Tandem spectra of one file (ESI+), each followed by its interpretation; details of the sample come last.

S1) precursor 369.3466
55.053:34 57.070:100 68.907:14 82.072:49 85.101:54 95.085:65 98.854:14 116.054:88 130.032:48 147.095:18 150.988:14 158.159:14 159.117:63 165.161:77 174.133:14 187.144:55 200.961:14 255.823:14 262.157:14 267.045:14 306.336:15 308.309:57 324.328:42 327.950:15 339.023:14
Tentative composition C27H45+. May be an in-source fragment. The spectrum may be mixed. RT = 1177 s Collision energy 20.

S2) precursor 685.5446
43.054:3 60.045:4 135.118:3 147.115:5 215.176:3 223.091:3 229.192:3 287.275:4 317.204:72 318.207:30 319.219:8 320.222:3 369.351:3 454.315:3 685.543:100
Likely formula C45H74O3 ([M+Na]+, ion C45H74NaO3+). Class: Steroids and steroid derivatives. (p = 0.78). RT = 1177 s Collision energy 20.
Assigned peaks: 685.543 C45H74NaO3+ precursor; 319.219 C18H32NaO3+; 317.204 C18H30NaO3+; 287.275 C21H35+; 43.054 C3H7+

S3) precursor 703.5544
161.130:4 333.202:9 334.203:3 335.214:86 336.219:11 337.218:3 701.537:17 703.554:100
Likely formula C45H76O4 ([M+Na]+, ion C45H76NaO4+). This scan alone may not settle the call. (p = 0.70). RT = 1177 s Collision energy 20.
Assigned peaks: 703.554 C45H76NaO4+ precursor; 335.214 C18H32NaO4+

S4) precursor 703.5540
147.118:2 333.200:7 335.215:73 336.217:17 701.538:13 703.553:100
A weak lead: CE 18:2;O2, C45H76O4, [M+Na]+. (p = 0.50). RT = 1179 s Collision energy 20.
Assigned peaks: 703.553 C45H76NaO4+ precursor; 335.215 C18H32NaO4+; 333.200 C18H30NaO4+

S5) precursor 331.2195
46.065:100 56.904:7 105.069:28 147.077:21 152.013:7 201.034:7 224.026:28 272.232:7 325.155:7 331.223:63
Candidate ion formulas, none certain: C16H31N2O5+, score 0.18. Small ions: 46.065 C2H8N+. RT = 1178 s Collision energy 20.

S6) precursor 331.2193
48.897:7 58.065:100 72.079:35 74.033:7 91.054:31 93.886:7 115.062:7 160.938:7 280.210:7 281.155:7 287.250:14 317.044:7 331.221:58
Candidate ion formulas, none certain: C16H31N2O5+, score 0.31. Small ions: 72.079 C4H10N+, 58.065 C3H8N+. RT = 1179 s Collision energy 20.

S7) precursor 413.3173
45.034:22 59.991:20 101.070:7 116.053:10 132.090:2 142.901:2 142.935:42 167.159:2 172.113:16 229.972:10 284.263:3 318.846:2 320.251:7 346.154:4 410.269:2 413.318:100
Small ions: 101.070 C4H9N2O+, 45.034 C2H5O+. The spectrum may be mixed. RT = 1177 s Collision energy 20.

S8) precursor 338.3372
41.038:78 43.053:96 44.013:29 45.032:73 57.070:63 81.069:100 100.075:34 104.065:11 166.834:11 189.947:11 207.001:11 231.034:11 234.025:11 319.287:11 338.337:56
Tentative composition C22H44NO+. This scan alone may not settle the call. (p = 0.88). RT = 1178 s Collision energy 20.
Assigned peaks: 338.337 C22H44NO+ precursor; 100.075 C5H10NO+; 81.069 C6H9+; 57.070 C4H9+; 45.032 C2H5O+; 44.013 CH2NO+; 43.053 C3H7+; 41.038 C3H5+

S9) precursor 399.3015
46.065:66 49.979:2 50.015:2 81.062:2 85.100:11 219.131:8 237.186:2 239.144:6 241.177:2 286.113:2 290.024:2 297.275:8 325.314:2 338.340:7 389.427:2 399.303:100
Small ions: 85.100 C6H13+, 46.065 C2H8N+. RT = 1178 s Collision energy 20.

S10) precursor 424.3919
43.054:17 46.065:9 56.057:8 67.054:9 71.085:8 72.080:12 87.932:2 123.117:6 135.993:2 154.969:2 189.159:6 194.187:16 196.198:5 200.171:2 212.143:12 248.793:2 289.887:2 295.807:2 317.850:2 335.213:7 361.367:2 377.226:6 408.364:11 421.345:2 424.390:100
Candidate ion formulas, none certain: C30H50N+, score 0.74. If C30H50N+: main product ions: 408.364 C29H46N+, 212.143 C15H18N+, 194.187 C13H24N+, 123.117 C9H15+, 72.080 C4H10N+, 71.085 C5H11+, 67.054 C5H7+, 46.065 C2H8N+, 43.054 C3H7+. RT = 1177 s Collision energy 20.

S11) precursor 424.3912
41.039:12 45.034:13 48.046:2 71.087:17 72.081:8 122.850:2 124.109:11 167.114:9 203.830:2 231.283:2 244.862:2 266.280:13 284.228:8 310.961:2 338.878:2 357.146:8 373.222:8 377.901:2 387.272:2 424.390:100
Small ions: 72.081 C4H10N+, 45.034 C2H5O+, 41.039 C3H5+. RT = 1177 s Collision energy 20.

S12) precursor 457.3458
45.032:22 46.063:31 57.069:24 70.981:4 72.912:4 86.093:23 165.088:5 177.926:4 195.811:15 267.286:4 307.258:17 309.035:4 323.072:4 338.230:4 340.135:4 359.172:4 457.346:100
Small ions: 57.069 C4H9+, 45.032 C2H5O+. RT = 1177 s Collision energy 20.

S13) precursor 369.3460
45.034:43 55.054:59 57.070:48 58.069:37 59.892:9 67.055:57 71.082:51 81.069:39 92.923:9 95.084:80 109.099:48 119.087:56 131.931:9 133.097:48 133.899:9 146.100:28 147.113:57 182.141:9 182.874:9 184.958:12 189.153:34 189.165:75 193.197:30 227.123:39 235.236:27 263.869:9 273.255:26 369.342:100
Candidate ion formulas, none certain: C22H45N2O2+, score 0.55; C27H45+, score 0.21. If right, neutral C22H44N2O2, [M+H]+. If C22H45N2O2+: assigned ions: 189.165 C14H21+, 147.113 C6H15N2O2+, 133.097 C5H13N2O2+, 119.087 C9H11+, 109.099 C8H13+, 95.084 C7H11+, 81.069 C6H9+, 67.055 C5H7+, 57.070 C4H9+, 55.054 C4H7+, 45.034 C2H5O+. RT = 1177 s Collision energy 20.

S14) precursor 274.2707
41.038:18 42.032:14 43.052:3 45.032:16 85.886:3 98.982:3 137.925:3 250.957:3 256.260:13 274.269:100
Likely formula C16H35NO2 ([M+H]+, ion C16H36NO2+). This scan alone may not settle the call. (p = 0.81). RT = 1176 s Collision energy 20.
Assigned peaks: 274.269 C16H36NO2+ precursor; 256.260 C16H34NO+ loss of H2O; 45.032 C2H5O+; 43.052 C3H7+; 42.032 C2H4N+; 41.038 C3H5+
Structure candidates, most likely first: Lauryldiethanolamine, CCCCCCCCCCCCN(CCO)CCO as [M+H]+ (0.35); Palmitic acid, CCCCCCCCCCCCCCCC(=O)O as [M+NH4]+ (0.06); something else (0.59)

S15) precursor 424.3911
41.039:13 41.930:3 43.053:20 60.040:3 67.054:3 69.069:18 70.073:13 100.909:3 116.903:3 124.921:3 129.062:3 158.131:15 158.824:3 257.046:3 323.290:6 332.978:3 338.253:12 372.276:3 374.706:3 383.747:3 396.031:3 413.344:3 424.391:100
Small ions: 69.069 C5H9+, 43.053 C3H7+, 41.039 C3H5+. RT = 1178 s Collision energy 20.

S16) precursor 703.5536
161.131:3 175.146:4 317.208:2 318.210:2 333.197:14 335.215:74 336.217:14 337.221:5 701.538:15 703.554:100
Likely formula C45H76O4 ([M+Na]+, ion C45H76NaO4+). (p = 0.73). RT = 1178 s Collision energy 20.
Assigned peaks: 703.554 C45H76NaO4+ precursor; 335.215 C18H32NaO4+

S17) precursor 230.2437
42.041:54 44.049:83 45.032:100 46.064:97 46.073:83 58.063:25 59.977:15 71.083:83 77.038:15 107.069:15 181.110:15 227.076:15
Composition C14H32NO+; not identified further. This scan alone may not settle the call. (p = 0.97). RT = 1177 s Collision energy 20.
Assigned peaks: 71.083 C5H11+ loss of C9H21NO; 46.064 C2H8N+ loss of C12H24O; 45.032 C2H5O+ loss of C12H27N; 44.049 C2H6N+ loss of C12H26O

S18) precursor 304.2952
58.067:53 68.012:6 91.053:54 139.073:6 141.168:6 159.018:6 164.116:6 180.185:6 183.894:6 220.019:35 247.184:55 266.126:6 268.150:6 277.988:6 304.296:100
Composition C21H38N+; not identified further. This scan alone may not settle the call. RT = 1178 s Collision energy 20.

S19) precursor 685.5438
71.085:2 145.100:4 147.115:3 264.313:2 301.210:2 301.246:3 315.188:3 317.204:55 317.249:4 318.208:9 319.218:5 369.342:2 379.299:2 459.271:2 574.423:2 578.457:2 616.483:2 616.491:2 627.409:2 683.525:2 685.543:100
Likely formula C45H74O3 ([M+Na]+, ion C45H74NaO3+). Class: Steroids and steroid derivatives. (p = 0.77). RT = 1178 s Collision energy 20.
Assigned peaks: 685.543 C45H74NaO3+ precursor; 317.249 C21H33O2+; 317.204 C18H30NaO3+; 315.188 C18H28NaO3+; 301.246 C19H34NaO+; 301.210 C18H30NaO2+

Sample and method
Organism: Homo sapiens
Instrument: Bruker TIMS tof MS
Sample metadata: extract: FASP filtrate; material: urine; factor: Metabolite peak Area; sample source: Urine; chromatography: Reversed phase; Bruker Intensity Solo 1.8 C18-2 (2.1 × 100 mm 1.8 μm 90 Å)
Study: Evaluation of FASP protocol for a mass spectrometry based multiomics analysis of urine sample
